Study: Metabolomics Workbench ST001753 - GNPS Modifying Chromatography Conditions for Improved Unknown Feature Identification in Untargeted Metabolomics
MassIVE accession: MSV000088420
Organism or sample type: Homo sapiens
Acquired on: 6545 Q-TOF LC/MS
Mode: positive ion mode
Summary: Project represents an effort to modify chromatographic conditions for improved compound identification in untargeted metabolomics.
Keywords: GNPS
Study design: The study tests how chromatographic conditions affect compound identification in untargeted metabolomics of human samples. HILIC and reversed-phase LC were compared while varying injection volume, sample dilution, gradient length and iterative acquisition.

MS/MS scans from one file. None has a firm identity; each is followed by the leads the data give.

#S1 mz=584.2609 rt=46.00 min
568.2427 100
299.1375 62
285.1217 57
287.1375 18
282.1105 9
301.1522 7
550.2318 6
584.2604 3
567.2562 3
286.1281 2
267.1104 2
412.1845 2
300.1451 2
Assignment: Ion formula probably C33H35N4O6+. What was isolated is the M+1 isotope of that ion.

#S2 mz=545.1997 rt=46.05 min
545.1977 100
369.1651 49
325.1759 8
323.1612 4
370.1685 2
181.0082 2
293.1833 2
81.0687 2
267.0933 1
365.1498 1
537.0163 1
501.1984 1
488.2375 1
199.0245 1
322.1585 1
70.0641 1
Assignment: C26H34NaO11+; most likely C26H34O11 as [M+Na]+. No structure assigned.
Annotated peaks: m/z 325.1759 C19H26NaO3+ | m/z 369.1651 C20H26NaO5+ | m/z 545.1977 precursor

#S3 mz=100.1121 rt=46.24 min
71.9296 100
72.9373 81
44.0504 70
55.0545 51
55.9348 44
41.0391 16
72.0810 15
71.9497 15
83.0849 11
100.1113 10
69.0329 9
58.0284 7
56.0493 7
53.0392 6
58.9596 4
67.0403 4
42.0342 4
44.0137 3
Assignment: C6H14N+; most likely C6H13N as [M+H]+. No structure assigned. Some main peaks are unassigned, so the spectrum may be mixed.

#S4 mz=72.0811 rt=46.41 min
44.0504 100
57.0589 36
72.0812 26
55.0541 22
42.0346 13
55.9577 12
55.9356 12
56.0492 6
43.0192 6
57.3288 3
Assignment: Ion formula probably C4H10N+.
Annotated peaks: m/z 42.0346 C2H4N+ loss of C2H6 | m/z 44.0504 C2H6N+ loss of C2H4 | m/z 55.0541 C4H7+ loss of NH3 | m/z 56.0492 C3H6N+ loss of CH4 | m/z 72.0812 precursor

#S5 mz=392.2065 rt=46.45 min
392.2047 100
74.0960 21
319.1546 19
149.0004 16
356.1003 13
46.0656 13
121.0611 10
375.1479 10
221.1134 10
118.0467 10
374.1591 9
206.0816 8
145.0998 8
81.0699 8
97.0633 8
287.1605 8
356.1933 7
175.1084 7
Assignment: Low-mass fragments fit 81.0699 C6H9+, 74.0960 C4H12N+, 46.0656 C2H8N+.

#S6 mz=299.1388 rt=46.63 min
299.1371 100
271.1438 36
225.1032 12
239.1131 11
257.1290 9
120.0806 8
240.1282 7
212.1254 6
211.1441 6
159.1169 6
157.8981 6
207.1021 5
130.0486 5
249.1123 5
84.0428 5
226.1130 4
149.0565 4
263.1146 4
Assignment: Ion formula probably C17H19N2O3+.
Annotated peaks: m/z 120.0806 C8H10N+ | m/z 130.0486 C5H8NO3+ | m/z 159.1169 C12H15+ | m/z 207.1021 C12H15O3+ loss of C5H4N2 | m/z 225.1032 C14H13N2O+ loss of C3H6O2 | m/z 257.1290 C15H17N2O2+ loss of C2H2O | m/z 271.1438 C16H19N2O2+ loss of CO | m/z 299.1371 precursor

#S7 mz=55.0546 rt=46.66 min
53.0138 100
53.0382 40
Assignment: Ion formula C4H7+; adduct and structure open. May be an in-source fragment.

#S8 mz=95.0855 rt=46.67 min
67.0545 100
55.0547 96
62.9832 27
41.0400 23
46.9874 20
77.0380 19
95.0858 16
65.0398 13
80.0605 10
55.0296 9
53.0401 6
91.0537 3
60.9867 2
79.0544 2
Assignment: Ion formula probably C7H11+. May be an in-source fragment.
Annotated peaks: m/z 55.0547 C4H7+ loss of C3H4 | m/z 67.0545 C5H7+ loss of C2H4 | m/z 95.0858 precursor

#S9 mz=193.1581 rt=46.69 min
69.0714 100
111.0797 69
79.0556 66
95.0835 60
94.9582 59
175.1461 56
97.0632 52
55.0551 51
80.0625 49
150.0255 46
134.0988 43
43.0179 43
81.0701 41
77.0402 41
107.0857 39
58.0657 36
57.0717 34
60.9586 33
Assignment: Ion formula C13H21O+; adduct and structure open. Some main peaks are unassigned, so the spectrum may be mixed.

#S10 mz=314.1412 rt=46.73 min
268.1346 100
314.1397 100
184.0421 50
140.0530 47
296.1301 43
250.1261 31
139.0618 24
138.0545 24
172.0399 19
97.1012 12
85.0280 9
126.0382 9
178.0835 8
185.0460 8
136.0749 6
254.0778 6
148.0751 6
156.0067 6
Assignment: Ion formula probably C15H24NO4S+.
Annotated peaks: m/z 85.0280 C4H5O2+ | m/z 97.1012 C7H13+ | m/z 126.0382 C6H8NS+ | m/z 136.0749 C8H10NO+ | m/z 138.0545 C7H8NO2+ | m/z 139.0618 C7H9NO2+• | m/z 140.0530 C7H10NS+ | m/z 148.0751 C9H10NO+ | m/z 172.0399 C10H6NO2+ | m/z 184.0421 C8H10NO2S+ | m/z 250.1261 C14H20NOS+ loss of CH2O2 + H2O | m/z 268.1346 C14H22NO2S+ loss of CH2O2 | m/z 296.1301 C15H22NO3S+ loss of H2O | m/z 314.1397 precursor

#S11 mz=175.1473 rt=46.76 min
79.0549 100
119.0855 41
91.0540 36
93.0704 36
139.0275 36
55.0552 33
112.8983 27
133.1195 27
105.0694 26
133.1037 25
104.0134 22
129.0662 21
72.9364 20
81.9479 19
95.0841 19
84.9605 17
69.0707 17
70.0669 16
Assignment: Precursor loses C4H8 to 119.0855. Low-mass fragments fit 119.0855 C9H11+, 105.0694 C8H9+, 93.0704 C7H9+, 91.0540 C7H7+, 79.0549 C6H7+, 69.0707 C5H9+, 55.0552 C4H7+. Often a marker: 91.0540 (benzyl or tropylium); isomers are possible.

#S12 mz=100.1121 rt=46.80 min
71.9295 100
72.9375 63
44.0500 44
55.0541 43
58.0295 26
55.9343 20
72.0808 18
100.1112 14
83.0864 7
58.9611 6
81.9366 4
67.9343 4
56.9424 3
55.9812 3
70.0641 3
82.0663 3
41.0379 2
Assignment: C6H14N+; most likely C6H13N as [M+H]+. No structure assigned. Some main peaks are unassigned, so the spectrum may be mixed.

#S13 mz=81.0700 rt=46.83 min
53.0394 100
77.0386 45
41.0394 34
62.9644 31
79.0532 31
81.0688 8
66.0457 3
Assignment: Ion formula probably C6H9+.
Annotated peaks: m/z 41.0394 C3H5+ loss of C3H4 | m/z 53.0394 C4H5+ loss of C2H4 | m/z 81.0688 precursor

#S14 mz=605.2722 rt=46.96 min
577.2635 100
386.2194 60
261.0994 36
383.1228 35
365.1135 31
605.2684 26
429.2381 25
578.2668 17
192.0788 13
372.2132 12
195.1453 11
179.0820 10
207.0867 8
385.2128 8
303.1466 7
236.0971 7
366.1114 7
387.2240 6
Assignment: C31H37N6O7+; most likely C31H36N6O7 as [M+H]+. No structure assigned. Likely class: Benzene and substituted derivatives.
Ranked candidates for C31H36N6O7 [M+H]+: 0.42 CCCCC1=NC2(CCCC2)C(=O)N1Cc1ccc(-c2ccccc2-c2nnn(C3OC(C(=O)O)C(O)C(O)C3O)n2)cc1 | 0.04 O=C(O)C1OC(n2nnc(-c3ccccc3-c3ccc(CN4C(=O)C5(CCCC5)N=C4CCCCO)cc3)n2)C(O)CC1O (in silico) | 0.54 other
Annotated peaks: m/z 179.0820 C9H11N2O2+ | m/z 192.0788 C14H10N+ | m/z 195.1453 C6H19N4O3+ | m/z 236.0971 C6H14N5O5+ | m/z 366.1114 C24H16NO3+ | m/z 605.2684 precursor

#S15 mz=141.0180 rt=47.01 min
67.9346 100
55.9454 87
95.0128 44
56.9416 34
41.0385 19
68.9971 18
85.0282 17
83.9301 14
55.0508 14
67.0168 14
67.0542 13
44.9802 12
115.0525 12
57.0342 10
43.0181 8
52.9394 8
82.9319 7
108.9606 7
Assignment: C6H5O4+; most likely C6H4O4 as [M+H]+. No structure assigned. Some main peaks are unassigned, so the spectrum may be mixed.
